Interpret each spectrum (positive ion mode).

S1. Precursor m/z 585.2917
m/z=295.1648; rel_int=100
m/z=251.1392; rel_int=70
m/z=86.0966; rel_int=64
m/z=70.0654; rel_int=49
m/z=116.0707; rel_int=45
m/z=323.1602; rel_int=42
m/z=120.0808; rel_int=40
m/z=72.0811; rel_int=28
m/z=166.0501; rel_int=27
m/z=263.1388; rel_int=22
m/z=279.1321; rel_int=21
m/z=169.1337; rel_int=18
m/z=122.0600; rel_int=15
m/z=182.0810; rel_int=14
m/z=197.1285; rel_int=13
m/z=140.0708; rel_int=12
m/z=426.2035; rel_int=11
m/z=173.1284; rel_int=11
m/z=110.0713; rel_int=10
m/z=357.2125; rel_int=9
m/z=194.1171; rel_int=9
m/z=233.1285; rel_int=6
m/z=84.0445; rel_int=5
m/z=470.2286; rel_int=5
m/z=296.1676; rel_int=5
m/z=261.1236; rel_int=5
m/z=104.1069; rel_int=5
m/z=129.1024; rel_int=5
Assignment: Fragments with one fitting formula: 169.1337 C9H17N2O+, 140.0708 C7H10NO2+, 122.0600 C7H8NO+, 120.0808 C8H10N+, 116.0707 C5H10NO2+, 110.0713 C5H8N3+, 86.0966 C5H12N+, 84.0445 C4H6NO+, 72.0811 C4H10N+, 70.0654 C4H8N+. Possible markers: 120.0808 (phenylalanine immonium), 86.0966 (leucine or isoleucine immonium), 70.0654 (proline immonium). Retention time: 3.0 min.

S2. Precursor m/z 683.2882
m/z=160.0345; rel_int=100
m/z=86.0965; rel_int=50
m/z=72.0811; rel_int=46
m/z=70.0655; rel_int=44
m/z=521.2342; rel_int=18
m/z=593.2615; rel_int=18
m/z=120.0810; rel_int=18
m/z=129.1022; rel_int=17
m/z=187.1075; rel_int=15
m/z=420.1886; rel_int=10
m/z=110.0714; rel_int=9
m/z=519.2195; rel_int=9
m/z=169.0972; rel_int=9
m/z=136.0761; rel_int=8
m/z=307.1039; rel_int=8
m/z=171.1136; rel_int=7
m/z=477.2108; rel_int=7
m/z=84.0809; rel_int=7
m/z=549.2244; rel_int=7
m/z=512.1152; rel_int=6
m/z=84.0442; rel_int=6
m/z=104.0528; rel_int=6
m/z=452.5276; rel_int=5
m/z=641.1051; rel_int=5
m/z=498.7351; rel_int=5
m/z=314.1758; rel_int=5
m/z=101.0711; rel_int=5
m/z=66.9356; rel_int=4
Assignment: Precursor loses C6H10O5 to 521.2342. Fragments with one fitting formula: 136.0761 C8H10NO+, 120.0810 C8H10N+, 110.0714 C5H8N3+, 86.0965 C5H12N+, 84.0809 C5H10N+, 84.0442 C4H6NO+, 72.0811 C4H10N+, 70.0655 C4H8N+. Possible markers: 120.0810 (phenylalanine immonium), 86.0965 (leucine or isoleucine immonium), 70.0655 (proline immonium). Retention time: 3.0 min.

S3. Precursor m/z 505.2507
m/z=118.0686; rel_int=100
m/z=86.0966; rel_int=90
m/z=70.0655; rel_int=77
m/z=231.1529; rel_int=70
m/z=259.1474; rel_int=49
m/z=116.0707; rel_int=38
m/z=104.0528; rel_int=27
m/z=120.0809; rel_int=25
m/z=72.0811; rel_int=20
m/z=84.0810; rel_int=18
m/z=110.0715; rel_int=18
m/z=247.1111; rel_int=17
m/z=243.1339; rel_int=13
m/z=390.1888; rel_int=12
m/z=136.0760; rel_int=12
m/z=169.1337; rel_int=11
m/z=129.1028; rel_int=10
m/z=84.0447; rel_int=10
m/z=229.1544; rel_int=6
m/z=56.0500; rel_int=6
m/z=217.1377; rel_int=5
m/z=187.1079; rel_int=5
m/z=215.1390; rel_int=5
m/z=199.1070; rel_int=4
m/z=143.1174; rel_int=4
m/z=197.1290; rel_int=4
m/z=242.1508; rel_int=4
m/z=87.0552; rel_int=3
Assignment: Fragments with one fitting formula: 169.1337 C9H17N2O+, 136.0760 C8H10NO+, 129.1028 C6H13N2O+, 120.0809 C8H10N+, 116.0707 C5H10NO2+, 110.0715 C5H8N3+, 86.0966 C5H12N+, 84.0810 C5H10N+, 84.0447 C4H6NO+, 72.0811 C4H10N+, 70.0655 C4H8N+, 56.0500 C3H6N+. Possible markers: 120.0809 (phenylalanine immonium), 110.0715 (histidine immonium), 86.0966 (leucine or isoleucine immonium). Retention time: 3.1 min.

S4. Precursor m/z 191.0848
m/z=146.0603; rel_int=100
m/z=114.0551; rel_int=55; assignment=C5H8NO2+ (loss of C2H7NS)
m/z=103.0213; rel_int=36; assignment=C4H7OS+ (loss of C3H8N2O)
m/z=120.0479; rel_int=34; assignment=C4H10NOS+ (loss of C3H5NO)
m/z=149.0746; rel_int=24; assignment=C5H13N2OS+ (loss of C2H2O)
m/z=191.0851; rel_int=19; assignment=C7H15N2O2S+ (precursor)
m/z=162.0553; rel_int=12
m/z=132.0477; rel_int=11; assignment=C5H10NOS+ (loss of C2H5NO)
m/z=72.0446; rel_int=10; assignment=C3H6NO+ (loss of C4H9NOS)
m/z=114.0375; rel_int=8; assignment=C5H8NS+ (loss of C2H7NO2)
m/z=131.0637; rel_int=8; assignment=C5H11N2S+ (loss of C2H4O2)
m/z=102.0373; rel_int=7; assignment=C4H8NS+ (loss of C3H7NO2)
m/z=78.0377; rel_int=5; assignment=C2H8NS+ (loss of C5H7NO2)
m/z=120.0810; rel_int=3
m/z=174.0582; rel_int=3
Assignment: Likely formula C7H14N2O2S ([M+H]+, ion C7H15N2O2S+). Retention time: 2.4 min.
Possible structures for C7H14N2O2S [M+H]+ (probability): 24% S-[2-(3-aminopropanoylamino)ethyl] ethanethioate, CC(=O)SCCNC(=O)CCN | 5% 3-acetamido-N-(2-sulfanylethyl)propanamide, CC(=O)NCCC(=O)NCCS | 4% CC(=O)NCCC(=O)SCCN (in silico) | 67% not listed

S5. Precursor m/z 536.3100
m/z=86.0966; rel_int=100; assignment=C5H12N+
m/z=72.0812; rel_int=50; assignment=C4H10N+
m/z=70.0655; rel_int=43; assignment=C4H8N+
m/z=120.0810; rel_int=40; assignment=C8H10N+
m/z=187.1444; rel_int=36; assignment=C9H19N2O2+
m/z=132.0657; rel_int=28; assignment=C5H10NO3+
m/z=116.0707; rel_int=26; assignment=C5H10NO2+
m/z=245.1507; rel_int=26; assignment=C11H21N2O4+
m/z=215.1390; rel_int=19; assignment=C10H19N2O3+
m/z=136.0756; rel_int=18; assignment=C8H10NO+
m/z=166.0868; rel_int=17; assignment=C9H12NO2+
m/z=263.1389; rel_int=17; assignment=C14H19N2O3+
m/z=110.0715; rel_int=13; assignment=C5H8N3+
m/z=223.1089; rel_int=13; assignment=C11H15N2O3+
m/z=84.0809; rel_int=13; assignment=C5H10N+
m/z=173.1288; rel_int=12; assignment=C8H17N2O2+
m/z=273.1454; rel_int=11; assignment=C12H21N2O5+
m/z=84.0446; rel_int=11; assignment=C4H6NO+
m/z=74.0602; rel_int=7; assignment=C3H8NO+
m/z=129.1020; rel_int=6; assignment=C6H13N2O+
m/z=101.0712; rel_int=5; assignment=C4H9N2O+
m/z=86.0602; rel_int=5; assignment=C4H8NO+
m/z=246.1541; rel_int=5
m/z=102.0549; rel_int=5; assignment=C4H8NO2+
m/z=201.1237; rel_int=5; assignment=C9H17N2O3+
m/z=56.0499; rel_int=4; assignment=C3H6N+
m/z=322.1768; rel_int=4; assignment=C16H24N3O4+
m/z=159.0764; rel_int=4
Assignment: Likely formula C26H41N5O7 ([M+H]+, ion C26H42N5O7+). Retention time: 3.2 min.

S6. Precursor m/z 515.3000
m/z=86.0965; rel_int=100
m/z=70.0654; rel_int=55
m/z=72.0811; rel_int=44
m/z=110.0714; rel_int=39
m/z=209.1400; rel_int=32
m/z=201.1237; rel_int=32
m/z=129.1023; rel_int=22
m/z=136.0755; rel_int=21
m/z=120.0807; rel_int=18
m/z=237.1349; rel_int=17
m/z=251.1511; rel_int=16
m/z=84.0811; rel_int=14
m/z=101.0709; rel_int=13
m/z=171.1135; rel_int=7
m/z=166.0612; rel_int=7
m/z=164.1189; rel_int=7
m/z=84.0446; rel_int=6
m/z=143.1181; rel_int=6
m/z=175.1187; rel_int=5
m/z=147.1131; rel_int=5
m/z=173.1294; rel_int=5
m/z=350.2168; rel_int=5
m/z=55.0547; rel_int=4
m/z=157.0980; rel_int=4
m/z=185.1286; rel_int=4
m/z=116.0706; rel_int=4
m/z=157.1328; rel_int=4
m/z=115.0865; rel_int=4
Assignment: Fragments with one fitting formula: 143.1181 C7H15N2O+, 129.1023 C6H13N2O+, 120.0807 C8H10N+, 110.0714 C5H8N3+, 101.0709 C4H9N2O+, 86.0965 C5H12N+, 84.0811 C5H10N+, 84.0446 C4H6NO+, 72.0811 C4H10N+, 70.0654 C4H8N+. Possible markers: 120.0807 (phenylalanine immonium), 110.0714 (histidine immonium), 86.0965 (leucine or isoleucine immonium). Retention time: 2.8 min.

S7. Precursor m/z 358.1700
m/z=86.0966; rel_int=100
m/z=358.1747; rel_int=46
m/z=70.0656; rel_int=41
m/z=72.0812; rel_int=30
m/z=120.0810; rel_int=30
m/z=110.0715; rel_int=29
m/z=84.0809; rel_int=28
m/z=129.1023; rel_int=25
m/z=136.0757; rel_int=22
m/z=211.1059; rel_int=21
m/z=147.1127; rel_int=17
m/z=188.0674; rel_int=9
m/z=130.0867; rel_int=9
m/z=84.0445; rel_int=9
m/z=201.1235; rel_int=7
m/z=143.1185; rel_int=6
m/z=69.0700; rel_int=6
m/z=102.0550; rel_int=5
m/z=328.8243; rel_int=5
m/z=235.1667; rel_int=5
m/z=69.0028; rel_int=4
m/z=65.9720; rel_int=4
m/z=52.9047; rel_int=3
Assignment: Fragments with one fitting formula: 147.1127 C6H15N2O2+, 143.1185 C7H15N2O+, 136.0757 C8H10NO+, 130.0867 C6H12NO2+, 129.1023 C6H13N2O+, 120.0810 C8H10N+, 102.0550 C4H8NO2+, 86.0966 C5H12N+, 84.0809 C5H10N+, 84.0445 C4H6NO+, 72.0812 C4H10N+, 70.0656 C4H8N+, 69.0700 C5H9+. Possible markers: 136.0757 (tyrosine immonium), 120.0810 (phenylalanine immonium), 86.0966 (leucine or isoleucine immonium). Retention time: 2.5 min.

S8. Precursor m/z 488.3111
m/z=86.0965; rel_int=100; assignment=C5H12N+
m/z=72.0810; rel_int=34; assignment=C4H10N+
m/z=70.0655; rel_int=24; assignment=C4H8N+
m/z=199.1802; rel_int=21
m/z=129.1024; rel_int=20
m/z=227.1757; rel_int=16
m/z=84.0809; rel_int=14; assignment=C5H10N+
m/z=488.3134; rel_int=12; assignment=C23H48NNaO6P+ (precursor)
m/z=84.0445; rel_int=12; assignment=C4H6NO+
m/z=175.1195; rel_int=11
m/z=147.1125; rel_int=6
m/z=102.0552; rel_int=5; assignment=C4H8NO2+
m/z=136.0757; rel_int=5; assignment=C8H10NO+
m/z=130.0864; rel_int=5; assignment=C6H12NO2+
m/z=201.1229; rel_int=5
m/z=187.1438; rel_int=5
m/z=187.1074; rel_int=4
m/z=243.1350; rel_int=4
m/z=200.1404; rel_int=4
m/z=213.0877; rel_int=4
m/z=197.1294; rel_int=4
m/z=228.1353; rel_int=4
m/z=56.0499; rel_int=4
m/z=120.0810; rel_int=3
m/z=229.1190; rel_int=3
m/z=104.0534; rel_int=3
m/z=240.7643; rel_int=3
m/z=158.0925; rel_int=3
Assignment: Tentative composition C23H48NNaO6P+. This spectrum alone may not be enough to confirm it. Retention time: 2.3 min.

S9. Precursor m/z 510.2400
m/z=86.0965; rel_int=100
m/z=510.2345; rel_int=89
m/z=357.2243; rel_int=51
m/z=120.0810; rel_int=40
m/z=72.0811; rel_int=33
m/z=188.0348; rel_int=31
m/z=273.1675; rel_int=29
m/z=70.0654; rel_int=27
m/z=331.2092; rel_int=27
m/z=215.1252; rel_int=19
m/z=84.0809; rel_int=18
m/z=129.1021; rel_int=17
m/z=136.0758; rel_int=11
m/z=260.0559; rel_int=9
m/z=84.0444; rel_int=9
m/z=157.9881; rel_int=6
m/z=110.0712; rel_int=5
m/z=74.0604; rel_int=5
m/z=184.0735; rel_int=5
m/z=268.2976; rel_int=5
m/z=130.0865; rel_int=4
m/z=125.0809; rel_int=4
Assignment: Fragments with one fitting formula: 136.0758 C8H10NO+, 120.0810 C8H10N+, 110.0712 C5H8N3+, 86.0965 C5H12N+, 84.0809 C5H10N+, 84.0444 C4H6NO+, 74.0604 C3H8NO+, 72.0811 C4H10N+, 70.0654 C4H8N+. Possible markers: 120.0810 (phenylalanine immonium), 84.0809 (lysine or pipecolate immonium), 70.0654 (proline immonium). Tentative formulas, best first: C19H36N5O11+, score 0.10. Retention time: 3.3 min.

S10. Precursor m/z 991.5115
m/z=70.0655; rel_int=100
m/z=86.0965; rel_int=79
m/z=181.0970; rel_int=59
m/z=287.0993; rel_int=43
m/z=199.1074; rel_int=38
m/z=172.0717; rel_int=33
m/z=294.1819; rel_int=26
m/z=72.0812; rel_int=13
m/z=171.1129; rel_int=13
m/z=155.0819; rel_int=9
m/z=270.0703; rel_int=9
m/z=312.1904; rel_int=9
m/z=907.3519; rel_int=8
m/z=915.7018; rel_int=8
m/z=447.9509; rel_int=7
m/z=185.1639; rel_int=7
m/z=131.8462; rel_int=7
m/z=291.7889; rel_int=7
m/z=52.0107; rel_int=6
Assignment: Fragments with one fitting formula: 172.0717 C6H10N3O3+, 171.1129 C8H15N2O2+, 155.0819 C7H11N2O2+, 86.0965 C5H12N+, 72.0812 C4H10N+, 70.0655 C4H8N+. Possible markers: 86.0965 (leucine or isoleucine immonium), 70.0655 (proline immonium). Retention time: 3.4 min.

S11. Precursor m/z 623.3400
m/z=86.0965; rel_int=100; assignment=C5H12N+
m/z=72.0811; rel_int=39; assignment=C4H10N+
m/z=70.0654; rel_int=31; assignment=C4H8N+
m/z=120.0810; rel_int=28; assignment=C8H10N+
m/z=102.0555; rel_int=9; assignment=C4H8NO2+
m/z=136.0757; rel_int=9; assignment=C8H10NO+
m/z=110.0714; rel_int=9; assignment=C5H8N3+
m/z=201.1237; rel_int=9; assignment=C9H17N2O3+
m/z=242.1504; rel_int=9; assignment=C11H20N3O3+
m/z=84.0446; rel_int=9; assignment=C4H6NO+
m/z=129.1025; rel_int=8; assignment=C6H13N2O+
m/z=197.1286; rel_int=8; assignment=C10H17N2O2+
m/z=84.0812; rel_int=8; assignment=C5H10N+
m/z=173.1284; rel_int=8; assignment=C8H17N2O2+
m/z=131.1176; rel_int=7; assignment=C6H15N2O+
m/z=215.1389; rel_int=6; assignment=C10H19N2O3+
m/z=187.1083; rel_int=6; assignment=C8H15N2O3+
m/z=87.0550; rel_int=6; assignment=C3H7N2O+
m/z=277.1590; rel_int=6; assignment=C20H21O+
m/z=87.0999; rel_int=6
m/z=130.0862; rel_int=6; assignment=C6H12NO2+
m/z=188.2241; rel_int=6
m/z=101.9452; rel_int=5
m/z=75.0439; rel_int=5; assignment=C3H7O2+
m/z=60.0448; rel_int=5; assignment=C2H6NO+
m/z=159.1136; rel_int=5; assignment=C7H15N2O2+
m/z=101.0710; rel_int=5; assignment=C4H9N2O+
m/z=100.9042; rel_int=4
Assignment: Tentative composition C29H47N6O9+. This ion alone may not settle the call. Retention time: 2.7 min.

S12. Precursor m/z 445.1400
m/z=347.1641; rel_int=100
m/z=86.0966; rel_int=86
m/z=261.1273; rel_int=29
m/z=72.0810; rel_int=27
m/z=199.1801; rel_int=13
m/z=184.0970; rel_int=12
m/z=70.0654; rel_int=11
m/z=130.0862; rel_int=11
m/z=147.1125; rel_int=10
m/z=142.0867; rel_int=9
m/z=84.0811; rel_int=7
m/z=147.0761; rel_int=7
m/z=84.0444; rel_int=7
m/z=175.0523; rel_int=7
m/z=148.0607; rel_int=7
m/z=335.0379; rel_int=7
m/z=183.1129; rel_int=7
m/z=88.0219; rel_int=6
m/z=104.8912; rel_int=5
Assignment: Precursor loses H3PO4 to 347.1641. Fragments with one fitting formula: 147.1125 C6H15N2O2+, 147.0761 C5H11N2O3+, 142.0867 C7H12NO2+, 86.0966 C5H12N+, 84.0811 C5H10N+, 84.0444 C4H6NO+, 72.0810 C4H10N+, 70.0654 C4H8N+. Possible markers: 86.0966 (leucine or isoleucine immonium). Retention time: 0.6 min.

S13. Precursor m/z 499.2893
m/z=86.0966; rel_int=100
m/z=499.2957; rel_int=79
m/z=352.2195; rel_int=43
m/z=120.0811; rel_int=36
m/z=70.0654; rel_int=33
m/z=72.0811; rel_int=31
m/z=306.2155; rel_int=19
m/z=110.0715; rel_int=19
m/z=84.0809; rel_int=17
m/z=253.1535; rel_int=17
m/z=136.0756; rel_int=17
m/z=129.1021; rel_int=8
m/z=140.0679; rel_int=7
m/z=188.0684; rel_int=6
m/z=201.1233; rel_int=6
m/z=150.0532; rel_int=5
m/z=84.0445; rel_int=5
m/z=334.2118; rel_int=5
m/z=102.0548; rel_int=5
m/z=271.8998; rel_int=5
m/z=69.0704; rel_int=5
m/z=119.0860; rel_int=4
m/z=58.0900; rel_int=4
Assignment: Fragments with one fitting formula: 120.0811 C8H10N+, 86.0966 C5H12N+, 84.0809 C5H10N+, 72.0811 C4H10N+, 70.0654 C4H8N+. Possible markers: 120.0811 (phenylalanine immonium), 86.0966 (leucine or isoleucine immonium), 84.0809 (lysine or pipecolate immonium). Retention time: 3.4 min.

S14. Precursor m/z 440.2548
m/z=86.0966; rel_int=100; assignment=C5H12N+
m/z=72.0811; rel_int=60; assignment=C4H10N+
m/z=120.0810; rel_int=38; assignment=C8H10N+
m/z=440.2542; rel_int=38; assignment=C25H34N3O4+ (precursor)
m/z=70.0654; rel_int=36; assignment=C4H8N+
m/z=147.0443; rel_int=34; assignment=C9H7O2+
m/z=206.1181; rel_int=33; assignment=C12H16NO2+
m/z=136.0758; rel_int=28; assignment=C8H10NO+
m/z=110.0712; rel_int=27; assignment=C5H8N3+
m/z=84.0810; rel_int=27; assignment=C5H10N+
m/z=129.1023; rel_int=24; assignment=C6H13N2O+
m/z=130.0864; rel_int=20; assignment=C6H12NO2+
m/z=294.2174; rel_int=18; assignment=C16H28N3O2+ (loss of C9H6O2)
m/z=84.0446; rel_int=11; assignment=C4H6NO+
m/z=200.1393; rel_int=11; assignment=C9H18N3O2+
m/z=88.0395; rel_int=10; assignment=C3H6NO2+
m/z=147.1135; rel_int=8; assignment=C6H15N2O2+
m/z=229.1185; rel_int=7; assignment=C10H17N2O4+
m/z=277.1946; rel_int=7; assignment=C21H25+ (loss of C4H9N3O4)
m/z=141.1019; rel_int=6; assignment=C7H13N2O+
m/z=201.1237; rel_int=6; assignment=C9H17N2O3+
m/z=87.1001; rel_int=6
m/z=142.0475; rel_int=6
m/z=56.0500; rel_int=6; assignment=C3H6N+
m/z=102.0552; rel_int=6; assignment=C4H8NO2+
m/z=326.1657; rel_int=6; assignment=C22H20N3+ (loss of C3H14O4)
m/z=192.1976; rel_int=5
m/z=282.1468; rel_int=5
Assignment: Likely formula C25H33N3O4 ([M+H]+, ion C25H34N3O4+). A better scan would help confirm this. Retention time: 2.8 min.

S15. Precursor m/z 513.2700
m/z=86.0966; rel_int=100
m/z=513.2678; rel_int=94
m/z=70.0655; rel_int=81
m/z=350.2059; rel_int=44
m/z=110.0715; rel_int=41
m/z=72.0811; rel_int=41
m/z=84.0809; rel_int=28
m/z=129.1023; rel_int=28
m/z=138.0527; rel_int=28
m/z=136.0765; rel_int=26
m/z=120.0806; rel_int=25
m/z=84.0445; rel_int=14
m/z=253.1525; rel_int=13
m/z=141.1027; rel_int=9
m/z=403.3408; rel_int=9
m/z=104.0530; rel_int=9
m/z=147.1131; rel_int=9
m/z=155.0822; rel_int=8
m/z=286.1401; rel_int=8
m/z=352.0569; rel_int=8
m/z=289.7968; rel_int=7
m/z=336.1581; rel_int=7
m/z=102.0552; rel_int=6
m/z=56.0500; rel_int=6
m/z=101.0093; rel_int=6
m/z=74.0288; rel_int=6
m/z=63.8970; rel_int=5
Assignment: Fragments with one fitting formula: 147.1131 C6H15N2O2+, 141.1027 C7H13N2O+, 136.0765 C8H10NO+, 129.1023 C6H13N2O+, 120.0806 C8H10N+, 102.0552 C4H8NO2+, 86.0966 C5H12N+, 84.0809 C5H10N+, 84.0445 C4H6NO+, 72.0811 C4H10N+, 70.0655 C4H8N+, 56.0500 C3H6N+. Possible markers: 136.0765 (tyrosine immonium), 120.0806 (phenylalanine immonium), 86.0966 (leucine or isoleucine immonium). Tentative formulas, best first: C27H37N4O6+, score 0.08. Retention time: 2.6 min.

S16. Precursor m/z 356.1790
m/z=356.1808; rel_int=100; assignment=C14H27N3NaO6+ (precursor)
m/z=243.0946; rel_int=60; assignment=C8H16N2NaO5+ (loss of C6H11NO)
m/z=86.0966; rel_int=38; assignment=C5H12N+
m/z=199.0687; rel_int=33; assignment=C6H12N2NaO4+ (loss of C8H15NO2)
m/z=70.0655; rel_int=30; assignment=C4H8N+
m/z=110.0714; rel_int=28; assignment=C5H8N3+
m/z=312.1524; rel_int=24; assignment=C12H23N3NaO5+ (loss of C2H4O)
m/z=129.1026; rel_int=22; assignment=C6H13N2O+
m/z=84.0806; rel_int=17; assignment=C5H10N+
m/z=156.0774; rel_int=8; assignment=C6H10N3O2+
m/z=147.1131; rel_int=7; assignment=C6H15N2O2+
m/z=83.0612; rel_int=6; assignment=C4H7N2+
m/z=130.0870; rel_int=6; assignment=C6H12NO2+
m/z=247.8787; rel_int=5
m/z=72.0812; rel_int=5; assignment=C4H10N+
m/z=276.0547; rel_int=5
m/z=159.0927; rel_int=4; assignment=C10H11N2+ (loss of C4H16NNaO6)
m/z=62.0216; rel_int=4
Assignment: Likely formula C14H27N3O6 ([M+Na]+, ion C14H27N3NaO6+). Retention time: 0.5 min.

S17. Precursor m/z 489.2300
m/z=86.0966; rel_int=100; assignment=C5H12N+
m/z=70.0655; rel_int=83; assignment=C4H8N+
m/z=489.2338; rel_int=51; assignment=C22H34N4NaO7+ (precursor)
m/z=72.0810; rel_int=33; assignment=C4H10N+
m/z=120.0809; rel_int=20; assignment=C8H10N+
m/z=84.0810; rel_int=20; assignment=C5H10N+
m/z=136.0759; rel_int=19; assignment=C8H10NO+
m/z=129.1022; rel_int=19; assignment=C6H13N2O+
m/z=110.0714; rel_int=19; assignment=C5H8N3+
m/z=113.0708; rel_int=18; assignment=C5H9N2O+
m/z=100.0507; rel_int=16; assignment=C3H6N3O+
m/z=255.1012; rel_int=13; assignment=C16H15O3+
m/z=84.0446; rel_int=13; assignment=C4H6NO+
m/z=201.1238; rel_int=13; assignment=C9H17N2O3+
m/z=297.1128; rel_int=12
m/z=102.0550; rel_int=6; assignment=C4H8NO2+
m/z=87.0999; rel_int=6
m/z=104.0529; rel_int=6
m/z=112.0872; rel_int=6; assignment=C5H10N3+
m/z=147.1134; rel_int=5; assignment=C6H15N2O2+
m/z=130.0866; rel_int=5; assignment=C6H12NO2+
m/z=159.0771; rel_int=5; assignment=C6H11N2O3+
m/z=87.0553; rel_int=5; assignment=C3H7N2O+
m/z=157.1334; rel_int=5; assignment=C8H17N2O+
m/z=88.0394; rel_int=5; assignment=C3H6NO2+
m/z=101.0714; rel_int=4; assignment=C4H9N2O+
m/z=410.8075; rel_int=4
m/z=215.0845; rel_int=4
Assignment: Tentative composition C22H34N4NaO7+. This ion alone may not settle the call. Retention time: 2.7 min.

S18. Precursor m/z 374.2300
m/z=86.0966; rel_int=100; assignment=C5H12N+
m/z=199.1807; rel_int=27; assignment=C11H23N2O+ (loss of C6H9NO5)
m/z=147.1130; rel_int=10; assignment=C6H15N2O2+
m/z=72.0811; rel_int=10; assignment=C4H10N+
m/z=227.1761; rel_int=8; assignment=C12H23N2O2+ (loss of C5H9NO4)
m/z=130.0863; rel_int=8; assignment=C6H12NO2+
m/z=129.1023; rel_int=8; assignment=C6H13N2O+
m/z=84.0810; rel_int=8; assignment=C5H10N+
m/z=147.0769; rel_int=6; assignment=C5H11N2O3+
m/z=148.0605; rel_int=5; assignment=C5H10NO4+
m/z=70.0654; rel_int=5; assignment=C4H8N+
m/z=102.0550; rel_int=5; assignment=C4H8NO2+
m/z=261.1449; rel_int=4
m/z=84.0446; rel_int=4
m/z=130.0502; rel_int=3
Assignment: Tentatively Ile-Ile-Glu, CCC(C)C(N)C(=O)NC(C(=O)NC(CCC(=O)O)C(=O)O)C(C)CC or a related isomer (C17H31N3O6, [M+H]+). Retention time: 0.5 min.
Possible structures for C17H31N3O6 [M+H]+ (probability): 16% Ile-Ile-Glu, CCC(C)C(N)C(=O)NC(C(=O)NC(CCC(=O)O)C(=O)O)C(C)CC | 10% Leu-Leu-Glu, CC(C)CC(N)C(=O)NC(CC(C)C)C(=O)NC(CCC(=O)O)C(=O)O | 7% Ile-Leu-Glu, CCC(C)C(N)C(=O)NC(CC(C)C)C(=O)NC(CCC(=O)O)C(=O)O | 5% Leu-Ile-Glu, CCC(C)C(NC(=O)C(N)CC(C)C)C(=O)NC(CCC(=O)O)C(=O)O | 62% not listed

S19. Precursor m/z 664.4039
m/z=86.0965; rel_int=100; assignment=C5H12N+
m/z=70.0655; rel_int=43; assignment=C4H8N+
m/z=72.0811; rel_int=33; assignment=C4H10N+
m/z=120.0807; rel_int=26; assignment=C8H10N+
m/z=664.4011; rel_int=14; assignment=C30H55N7NaO8+ (precursor)
m/z=213.0867; rel_int=9
m/z=84.0445; rel_int=9; assignment=C4H6NO+
m/z=110.0711; rel_int=9; assignment=C5H8N3+
m/z=136.0755; rel_int=7; assignment=C8H10NO+
m/z=84.0809; rel_int=7; assignment=C5H10N+
m/z=104.0530; rel_int=6
m/z=326.1704; rel_int=6
m/z=129.1024; rel_int=5; assignment=C6H13N2O+
m/z=101.0707; rel_int=5; assignment=C4H9N2O+
m/z=143.1169; rel_int=5
m/z=69.0703; rel_int=4; assignment=C5H9+
m/z=87.0130; rel_int=4
m/z=109.1368; rel_int=4
m/z=166.0846; rel_int=4
m/z=286.1057; rel_int=4
m/z=162.1131; rel_int=3
m/z=74.0602; rel_int=3
m/z=102.0553; rel_int=3
Assignment: Tentative composition C30H55N7NaO8+. This ion alone may not settle the call. Retention time: 3.3 min.

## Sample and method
Species: Mus musculus
Instrument: Q Exactive
This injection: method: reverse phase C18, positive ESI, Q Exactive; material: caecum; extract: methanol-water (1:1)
Title: ABX 3D Mouse Plates 1-16
